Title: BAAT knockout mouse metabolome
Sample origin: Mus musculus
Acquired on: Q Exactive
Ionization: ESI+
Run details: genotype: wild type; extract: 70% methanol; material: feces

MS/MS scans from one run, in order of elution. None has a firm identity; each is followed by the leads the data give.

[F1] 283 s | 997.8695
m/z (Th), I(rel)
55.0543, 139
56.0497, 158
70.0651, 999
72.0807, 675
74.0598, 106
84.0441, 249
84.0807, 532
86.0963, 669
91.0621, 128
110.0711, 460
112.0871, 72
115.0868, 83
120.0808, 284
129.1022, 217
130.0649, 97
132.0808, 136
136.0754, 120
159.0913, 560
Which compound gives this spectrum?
Low-mass fragments fit 159.0913 C10H11N2+, 136.0754 C8H10NO+, 132.0808 C9H10N+, 130.0649 C9H8N+, 129.1022 C6H13N2O+, 120.0808 C8H10N+, 115.0868 C5H11N2O+, 112.0871 C5H10N3+, 110.0711 C5H8N3+, 86.0963 C5H12N+, 84.0807 C5H10N+, 84.0441 C4H6NO+, 74.0598 C3H8NO+, 72.0807 C4H10N+, 70.0651 C4H8N+, 56.0497 C3H6N+, 55.0543 C4H7+. Possible markers: 159.0913 (tryptophan immonium), 120.0808 (phenylalanine immonium), 110.0711 (histidine immonium). No confident formula. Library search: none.

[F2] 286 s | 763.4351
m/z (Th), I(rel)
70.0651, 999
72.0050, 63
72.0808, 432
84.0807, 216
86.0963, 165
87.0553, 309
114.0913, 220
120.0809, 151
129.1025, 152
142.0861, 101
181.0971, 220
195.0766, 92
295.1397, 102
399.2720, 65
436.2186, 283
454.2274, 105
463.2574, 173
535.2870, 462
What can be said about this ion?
Low-mass fragments fit 142.0861 C7H12NO2+, 129.1025 C6H13N2O+, 120.0809 C8H10N+, 114.0913 C6H12NO+, 87.0553 C3H7N2O+, 86.0963 C5H12N+, 84.0807 C5H10N+, 72.0808 C4H10N+, 70.0651 C4H8N+. Possible markers: 120.0809 (phenylalanine immonium), 86.0963 (leucine or isoleucine immonium), 84.0807 (lysine or pipecolate immonium). No confident formula. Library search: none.

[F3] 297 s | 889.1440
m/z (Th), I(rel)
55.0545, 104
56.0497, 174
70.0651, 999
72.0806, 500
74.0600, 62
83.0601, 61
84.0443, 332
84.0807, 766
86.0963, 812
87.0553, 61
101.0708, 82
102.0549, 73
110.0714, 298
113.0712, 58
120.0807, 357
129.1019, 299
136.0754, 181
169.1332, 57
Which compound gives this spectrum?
Low-mass fragments fit 169.1332 C9H17N2O+, 136.0754 C8H10NO+, 129.1019 C6H13N2O+, 120.0807 C8H10N+, 113.0712 C5H9N2O+, 110.0714 C5H8N3+, 102.0549 C4H8NO2+, 101.0708 C4H9N2O+, 87.0553 C3H7N2O+, 86.0963 C5H12N+, 84.0807 C5H10N+, 84.0443 C4H6NO+, 83.0601 C4H7N2+, 74.0600 C3H8NO+, 72.0806 C4H10N+, 70.0651 C4H8N+, 56.0497 C3H6N+, 55.0545 C4H7+. Possible markers: 136.0754 (tyrosine immonium), 120.0807 (phenylalanine immonium), 110.0714 (histidine immonium). No confident formula. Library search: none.

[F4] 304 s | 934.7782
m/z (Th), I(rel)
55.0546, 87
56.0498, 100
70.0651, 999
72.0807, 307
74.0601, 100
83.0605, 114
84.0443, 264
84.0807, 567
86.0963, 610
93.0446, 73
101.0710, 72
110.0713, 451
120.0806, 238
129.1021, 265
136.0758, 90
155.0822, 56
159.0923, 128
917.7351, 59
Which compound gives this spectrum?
Low-mass fragments fit 136.0758 C8H10NO+, 129.1021 C6H13N2O+, 120.0806 C8H10N+, 110.0713 C5H8N3+, 101.0710 C4H9N2O+, 93.0446 C5H5N2+, 86.0963 C5H12N+, 84.0807 C5H10N+, 84.0443 C4H6NO+, 83.0605 C4H7N2+, 74.0601 C3H8NO+, 72.0807 C4H10N+, 70.0651 C4H8N+, 56.0498 C3H6N+, 55.0546 C4H7+. Possible markers: 120.0806 (phenylalanine immonium), 110.0713 (histidine immonium), 86.0963 (leucine or isoleucine immonium). No confident formula. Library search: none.

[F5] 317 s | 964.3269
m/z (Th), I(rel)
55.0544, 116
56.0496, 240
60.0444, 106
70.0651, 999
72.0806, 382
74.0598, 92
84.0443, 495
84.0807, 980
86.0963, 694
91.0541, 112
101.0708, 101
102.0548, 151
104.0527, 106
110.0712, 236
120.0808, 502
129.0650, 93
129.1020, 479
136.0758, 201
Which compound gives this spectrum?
Low-mass fragments fit 136.0758 C8H10NO+, 129.1020 C6H13N2O+, 120.0808 C8H10N+, 110.0712 C5H8N3+, 102.0548 C4H8NO2+, 101.0708 C4H9N2O+, 91.0541 C7H7+, 86.0963 C5H12N+, 84.0807 C5H10N+, 84.0443 C4H6NO+, 74.0598 C3H8NO+, 72.0806 C4H10N+, 70.0651 C4H8N+, 60.0444 C2H6NO+, 56.0496 C3H6N+, 55.0544 C4H7+. Possible markers: 136.0758 (tyrosine immonium), 120.0808 (phenylalanine immonium), 110.0712 (histidine immonium). No confident formula. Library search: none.

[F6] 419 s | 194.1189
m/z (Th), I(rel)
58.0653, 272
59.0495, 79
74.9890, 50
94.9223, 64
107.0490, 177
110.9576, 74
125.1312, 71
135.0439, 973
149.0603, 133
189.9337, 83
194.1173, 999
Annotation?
Mass differences fit C2H7N to 149.0603. Low-mass fragments fit 107.0490 C7H7O+, 59.0495 C3H7O+, 58.0653 C3H8N+. No confident formula. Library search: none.

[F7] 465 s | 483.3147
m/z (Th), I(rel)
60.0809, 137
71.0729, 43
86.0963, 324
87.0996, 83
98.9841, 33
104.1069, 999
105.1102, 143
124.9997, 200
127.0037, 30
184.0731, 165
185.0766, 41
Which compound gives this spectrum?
Low-mass fragments fit 104.1069 C5H14NO+, 86.0963 C5H12N+, 60.0809 C3H10N+. Possible markers: 104.1069 (choline). No confident formula. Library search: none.

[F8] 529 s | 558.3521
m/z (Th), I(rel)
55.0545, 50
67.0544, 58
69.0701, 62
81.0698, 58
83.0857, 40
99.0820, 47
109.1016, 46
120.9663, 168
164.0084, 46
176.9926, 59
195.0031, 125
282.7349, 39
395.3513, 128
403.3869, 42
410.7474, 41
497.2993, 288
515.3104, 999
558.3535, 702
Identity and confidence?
A weak lead: LPE 22:1, C27H54NO7P, [M+Na]+. Confidence 0.54.
Peaks:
m/z 558.3535 C27H54NNaO7P+ precursor
m/z 515.3104 C25H49NaO7P+ (C2H5N lost)
m/z 497.2993 C25H47NaO6P+ (C2H7NO lost)
m/z 395.3513 C25H47O3+
m/z 195.0031 C3H9NaO6P+
m/z 176.9926 C3H7NaO5P+
m/z 164.0084 C2H8NNaO4P+
m/z 109.1016 C8H13+
m/z 83.0857 C6H11+
m/z 81.0698 C6H9+
m/z 69.0701 C5H9+
m/z 67.0544 C5H7+
m/z 55.0545 C4H7+
